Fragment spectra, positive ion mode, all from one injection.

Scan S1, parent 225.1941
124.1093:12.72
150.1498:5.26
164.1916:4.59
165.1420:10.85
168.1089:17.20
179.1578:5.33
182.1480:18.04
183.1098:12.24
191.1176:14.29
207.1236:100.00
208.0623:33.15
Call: Composition C13H25N2O+; not identified further. This scan alone may not settle the call. Much of the strong signal is not assigned to this ion. Observed at 4928 s.

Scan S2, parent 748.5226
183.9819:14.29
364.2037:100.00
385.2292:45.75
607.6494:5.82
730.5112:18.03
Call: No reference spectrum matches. Ranked ion formulas (unconfirmed): C36H75N3NaO11+, score 0.11. Observed at 4935 s.

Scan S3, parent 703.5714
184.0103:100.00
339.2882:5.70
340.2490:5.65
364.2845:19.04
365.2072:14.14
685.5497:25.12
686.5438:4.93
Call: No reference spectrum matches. Ranked ion formulas (unconfirmed): C39H80N2O6P+, score 0.11. Observed at 4944 s.

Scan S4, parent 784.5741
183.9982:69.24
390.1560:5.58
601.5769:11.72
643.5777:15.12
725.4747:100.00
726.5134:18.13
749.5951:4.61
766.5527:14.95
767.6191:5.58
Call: Tentative composition C42H84NNaO8P+. This ion alone may not settle the call. Observed at 4950 s.

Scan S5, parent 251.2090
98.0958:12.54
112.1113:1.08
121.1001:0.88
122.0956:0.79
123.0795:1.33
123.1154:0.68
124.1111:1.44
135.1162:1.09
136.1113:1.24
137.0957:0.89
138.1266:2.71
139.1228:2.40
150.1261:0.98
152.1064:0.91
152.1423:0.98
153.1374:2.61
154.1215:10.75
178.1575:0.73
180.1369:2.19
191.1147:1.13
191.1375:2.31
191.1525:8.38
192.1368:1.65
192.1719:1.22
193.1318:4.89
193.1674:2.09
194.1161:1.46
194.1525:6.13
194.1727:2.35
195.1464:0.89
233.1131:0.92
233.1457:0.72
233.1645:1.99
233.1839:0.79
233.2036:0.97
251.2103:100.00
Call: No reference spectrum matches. Ranked ion formulas (unconfirmed): C15H27N2O+, score 0.22. Precursor loses C3H9N to 192.1368. Low-mass fragments fit 154.1215 C9H16NO+, 153.1374 C9H17N2+, 152.1423 C10H18N+, 150.1261 C10H16N+, 138.1266 C9H16N+, 124.1111 C8H14N+, 123.1154 C9H15+, 123.0795 C8H11O+, 122.0956 C8H12N+, 121.1001 C9H13+, 112.1113 C7H14N+, 98.0958 C6H12N+. Observed at 5015 s.

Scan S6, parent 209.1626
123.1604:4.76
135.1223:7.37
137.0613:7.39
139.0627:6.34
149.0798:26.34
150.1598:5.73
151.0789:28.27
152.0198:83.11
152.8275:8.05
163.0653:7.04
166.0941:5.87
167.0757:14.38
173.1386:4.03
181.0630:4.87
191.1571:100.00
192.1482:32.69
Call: Composition C12H21N2O+; not identified further. This scan alone may not settle the call. Much of the strong signal is not assigned to this ion. Observed at 5017 s.

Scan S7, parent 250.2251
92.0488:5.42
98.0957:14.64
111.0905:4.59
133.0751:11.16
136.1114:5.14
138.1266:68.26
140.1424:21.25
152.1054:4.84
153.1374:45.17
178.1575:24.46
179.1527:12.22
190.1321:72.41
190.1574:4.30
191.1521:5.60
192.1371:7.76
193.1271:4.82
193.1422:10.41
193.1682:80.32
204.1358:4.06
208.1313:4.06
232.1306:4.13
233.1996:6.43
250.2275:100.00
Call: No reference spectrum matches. No formula scored well. Low-mass fragments fit 153.1374 C9H17N2+, 140.1424 C9H18N+, 138.1266 C9H16N+, 136.1114 C9H14N+, 111.0905 C6H11N2+, 98.0957 C6H12N+. Observed at 5091 s.

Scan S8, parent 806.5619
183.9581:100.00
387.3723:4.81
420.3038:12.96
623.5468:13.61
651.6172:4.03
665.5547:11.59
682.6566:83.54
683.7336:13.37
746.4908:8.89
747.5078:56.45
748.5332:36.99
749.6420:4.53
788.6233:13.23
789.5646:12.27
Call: Tentative composition C46H81NO8P+. Much of the strong signal is not assigned to this ion. Observed at 5110 s.

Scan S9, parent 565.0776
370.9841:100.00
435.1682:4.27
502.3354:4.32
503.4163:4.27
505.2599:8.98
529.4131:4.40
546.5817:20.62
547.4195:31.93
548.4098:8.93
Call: Tentative composition C16H27N2O16P2+. Observed at 5112 s.

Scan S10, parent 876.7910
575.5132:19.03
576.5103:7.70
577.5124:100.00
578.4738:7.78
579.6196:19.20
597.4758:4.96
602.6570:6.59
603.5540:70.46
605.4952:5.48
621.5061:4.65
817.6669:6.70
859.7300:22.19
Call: Composition C55H106NO6+; not identified further. This scan alone may not settle the call. Much of the strong signal is not assigned to this ion. Observed at 5129 s.

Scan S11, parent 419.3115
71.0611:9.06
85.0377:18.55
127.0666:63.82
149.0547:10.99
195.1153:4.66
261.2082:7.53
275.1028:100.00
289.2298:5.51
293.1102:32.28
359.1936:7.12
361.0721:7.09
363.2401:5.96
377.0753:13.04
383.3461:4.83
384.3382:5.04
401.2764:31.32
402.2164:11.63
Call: Tentative composition C26H43O4+. This scan alone may not settle the call. Much of the strong signal is not assigned to this ion. Observed at 5176 s.

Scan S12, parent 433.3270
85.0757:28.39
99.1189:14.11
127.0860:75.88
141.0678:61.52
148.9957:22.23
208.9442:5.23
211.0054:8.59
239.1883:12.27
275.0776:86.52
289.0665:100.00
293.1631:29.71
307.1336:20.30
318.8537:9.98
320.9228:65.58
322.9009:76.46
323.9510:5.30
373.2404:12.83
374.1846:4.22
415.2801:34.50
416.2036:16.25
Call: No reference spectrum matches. No formula scored well. Low-mass fragments fit 127.0860 C6H11N2O+, 85.0757 C4H9N2+. Observed at 5227 s.

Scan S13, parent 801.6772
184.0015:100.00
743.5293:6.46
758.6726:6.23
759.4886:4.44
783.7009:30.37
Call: Tentative composition C46H94N2O6P+. Observed at 5228 s.

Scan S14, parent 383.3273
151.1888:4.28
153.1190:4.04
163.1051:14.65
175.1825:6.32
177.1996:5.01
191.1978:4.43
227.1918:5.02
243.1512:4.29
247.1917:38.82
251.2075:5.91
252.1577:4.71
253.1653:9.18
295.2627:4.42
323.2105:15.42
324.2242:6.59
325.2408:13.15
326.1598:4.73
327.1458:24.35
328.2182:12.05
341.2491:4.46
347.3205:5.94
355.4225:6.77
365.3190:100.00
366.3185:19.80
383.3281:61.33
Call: C27H43O+; most likely C27H42O as [M+H]+. No structure assigned. Observed at 5261 s.

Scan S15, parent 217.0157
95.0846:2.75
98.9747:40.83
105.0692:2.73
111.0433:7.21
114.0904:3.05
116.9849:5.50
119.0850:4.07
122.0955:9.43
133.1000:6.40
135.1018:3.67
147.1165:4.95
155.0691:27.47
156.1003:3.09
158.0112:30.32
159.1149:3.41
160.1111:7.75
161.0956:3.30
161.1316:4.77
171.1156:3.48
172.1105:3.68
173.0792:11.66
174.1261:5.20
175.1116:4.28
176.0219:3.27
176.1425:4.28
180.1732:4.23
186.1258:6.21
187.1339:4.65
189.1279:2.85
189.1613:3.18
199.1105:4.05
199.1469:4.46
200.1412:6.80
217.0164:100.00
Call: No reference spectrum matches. No formula scored well. Low-mass fragments fit 111.0433 C6H7O2+. Observed at 5265 s.

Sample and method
Species: Mus musculus
Method: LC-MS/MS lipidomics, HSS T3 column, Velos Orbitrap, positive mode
Material: lung
Strain: C57BL/6J
Data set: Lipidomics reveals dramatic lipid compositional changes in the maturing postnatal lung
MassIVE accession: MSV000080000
